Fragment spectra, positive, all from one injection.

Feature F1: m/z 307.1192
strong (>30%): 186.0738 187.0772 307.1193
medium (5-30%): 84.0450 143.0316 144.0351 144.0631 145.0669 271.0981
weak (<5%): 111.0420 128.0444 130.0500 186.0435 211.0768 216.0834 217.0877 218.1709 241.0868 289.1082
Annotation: Ion formula C10H21NNaO8+; adduct and structure open. The selected precursor is its M+1 isotope peak. Retention time: 0.3 min.

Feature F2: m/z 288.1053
strong (>30%): 288.1052 [C10H19NNaO7+ precursor]
medium (5-30%): 154.0475 [C5H9NNaO3+] 157.0472 [C5H10NaO4+] 198.0737 [C7H13NNaO4+] 228.0843 [C8H15NNaO5+] 258.0947 [C9H17NNaO6+]
weak (<5%): 72.0240 72.0290 111.0420 [C4H8NaO2+] 113.0212 [C3H6NaO3+] 138.0524 143.0318 155.0312 156.0632 168.0630 [C6H11NNaO3+] 171.0628 173.0429 185.0658 210.0737 [C8H13NNaO4+] 240.0843 [C9H15NNaO5+] 270.0947 [C10H17NNaO6+]
Annotation: Ion C10H19NNaO7+, likely [M+Na]+ of C10H19NO7; structure open. A better scan would help confirm this. Retention time: 0.3 min.
Candidates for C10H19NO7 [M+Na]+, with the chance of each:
  O=CC(NCCCC(=O)O)C(O)C(O)C(O)CO (in silico): 0.10
  COC(=O)C(C)NC(C=O)C(O)C(O)C(O)CO (in silico): 0.04
  something else: 0.86

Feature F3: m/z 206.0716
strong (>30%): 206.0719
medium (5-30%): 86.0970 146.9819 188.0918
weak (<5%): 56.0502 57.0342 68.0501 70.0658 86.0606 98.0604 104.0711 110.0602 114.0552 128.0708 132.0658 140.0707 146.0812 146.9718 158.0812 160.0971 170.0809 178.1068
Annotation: Small ions: 158.0812 C7H12NO3+, 146.0812 C6H12NO3+, 132.0658 C5H10NO3+, 128.0708 C6H10NO2+, 104.0711 C4H10NO2+, 86.0970 C5H12N+, 86.0606 C4H8NO+, 70.0658 C4H8N+, 68.0501 C4H6N+. Retention time: 0.3 min.

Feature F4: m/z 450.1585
strong (>30%): 154.0475 [C5H9NNaO3+] 450.1583 [C16H29NNaO12+ precursor]
medium (5-30%): 113.0213 [C3H6NaO3+] 226.0688 [C8H13NNaO5+] 288.1057 [C10H19NNaO7+] 302.1208 [C11H21NNaO7+] 316.1005 [C11H19NNaO8+] 330.1155
weak (<5%): 50.0163 95.0108 [C3H4NaO2+] 143.0321 157.0473 [C5H10NaO4+] 168.0633 [C6H11NNaO3+] 185.0420 [C6H10NaO5+] 210.0735 [C8H13NNaO4+] 262.1302 284.1114 [C11H19NNaO6+] 286.0898 [C10H17NNaO7+] 298.0893 319.0983 420.1489 [C15H27NNaO11+] 432.1458
Annotation: Ion C16H29NNaO12+, likely [M+Na]+ of C16H29NO12; structure open. Retention time: 0.3 min.

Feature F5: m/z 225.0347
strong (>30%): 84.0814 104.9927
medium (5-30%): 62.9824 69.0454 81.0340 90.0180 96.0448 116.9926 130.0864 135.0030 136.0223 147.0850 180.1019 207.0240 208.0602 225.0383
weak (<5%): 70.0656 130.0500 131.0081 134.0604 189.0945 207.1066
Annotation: Small ions: 96.0448 C5H6NO+, 81.0340 C5H5O+. Retention time: 0.3 min.

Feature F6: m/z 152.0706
strong (>30%): 134.0601 [C8H8NO+] 152.0708 [C8H10NO2+ precursor]
medium (5-30%): 56.0502 [C3H6N+] 59.0737 124.0759 [C7H10NO+] 135.0284
weak (<5%): 58.0658 63.0071 70.0657 74.0604 79.0548 96.0813 102.0555 106.0490 106.0656 107.9602 109.0525 110.0351 123.0680 128.0459 129.0204 147.0138
Annotation: Ion formula C8H10NO2+; adduct and structure open. Retention time: 0.3 min.
Candidates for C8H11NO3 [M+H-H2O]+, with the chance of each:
  pyridoxine, Cc1ncc(CO)c(CO)c1O: 0.30
  something else: 0.70

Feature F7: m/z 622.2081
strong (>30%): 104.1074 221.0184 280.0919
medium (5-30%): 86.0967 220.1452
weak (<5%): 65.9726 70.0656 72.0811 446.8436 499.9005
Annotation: Small ions: 104.1074 C5H14NO+, 86.0967 C5H12N+. Retention time: 0.3 min.

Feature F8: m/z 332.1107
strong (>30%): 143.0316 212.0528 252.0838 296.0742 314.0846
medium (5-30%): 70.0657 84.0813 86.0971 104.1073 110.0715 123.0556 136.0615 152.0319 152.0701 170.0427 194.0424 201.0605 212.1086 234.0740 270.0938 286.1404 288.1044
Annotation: Small ions: 123.0556 C6H7N2O+, 110.0715 C5H8N3+, 104.1073 C5H14NO+, 86.0971 C5H12N+, 84.0813 C5H10N+, 70.0657 C4H8N+. Retention time: 0.3 min.

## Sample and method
Organisms in the study include: Botrytis cinerea, Bacillus subtilis
MS platform: Q Exactive HF
Study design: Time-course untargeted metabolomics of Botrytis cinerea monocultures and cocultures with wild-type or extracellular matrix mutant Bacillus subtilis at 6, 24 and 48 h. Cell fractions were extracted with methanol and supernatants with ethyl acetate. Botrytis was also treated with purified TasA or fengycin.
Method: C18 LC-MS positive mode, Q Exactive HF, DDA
Title: Botrytis-Bacillus - Interaction
